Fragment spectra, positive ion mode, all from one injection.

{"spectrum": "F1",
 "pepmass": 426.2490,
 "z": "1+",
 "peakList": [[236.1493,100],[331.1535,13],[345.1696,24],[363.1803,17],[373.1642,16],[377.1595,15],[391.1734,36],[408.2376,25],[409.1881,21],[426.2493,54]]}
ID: Best ion formula, uncertain: C22H36NO7+. Estimated probability 0.79. Observed at 424 s.
Annotated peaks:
  236.1493: C10H22NO5+
  331.1535: C19H23O5+ (loss of C3H13NO2)
  345.1696: C20H25O5+ (loss of C2H11NO2)
  363.1803: C20H27O6+ (loss of C2H9NO)
  408.2376: C22H34NO6+ (loss of H2O)
  426.2493: C22H36NO7+ precursor

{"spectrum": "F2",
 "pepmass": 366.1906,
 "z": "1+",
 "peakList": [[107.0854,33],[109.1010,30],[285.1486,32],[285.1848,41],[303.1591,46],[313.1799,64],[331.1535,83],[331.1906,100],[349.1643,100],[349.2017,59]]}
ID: Ion C19H28NO6+, likely [M+NH4]+ of C19H24O6; structure open. This scan alone may not settle the call. Estimated probability 0.89. Observed at 458 s.
Annotated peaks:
  107.0854: C8H11+
  109.1010: C8H13+
  285.1486: C18H21O3+ (loss of CH7NO3)
  303.1591: C18H23O4+ (loss of CH5NO2)
  331.1535: C19H23O5+ (loss of H2O + NH3)
  349.1643: C19H25O6+ (loss of NH3)

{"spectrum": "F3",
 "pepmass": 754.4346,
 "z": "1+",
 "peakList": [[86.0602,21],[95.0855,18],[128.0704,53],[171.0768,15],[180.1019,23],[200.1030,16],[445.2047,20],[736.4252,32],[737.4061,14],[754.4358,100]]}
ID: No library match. Formula candidates: C35H60N7O11+, score 0.41. Precursor loses NH3 to 737.4061, H2O to 736.4252. Small ions: 171.0768 C7H11N2O3+, 128.0704 C6H10NO2+, 95.0855 C7H11+, 86.0602 C4H8NO+. Observed at 474 s.

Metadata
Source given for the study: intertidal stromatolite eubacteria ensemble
Mass spectrometer: Q Exactive
Extract: methanol (100%)
Method: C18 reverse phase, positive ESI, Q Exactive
Setting: stromatolite barrage pool
Site: S2
Material: pool water (dissolved organic matter)
Title: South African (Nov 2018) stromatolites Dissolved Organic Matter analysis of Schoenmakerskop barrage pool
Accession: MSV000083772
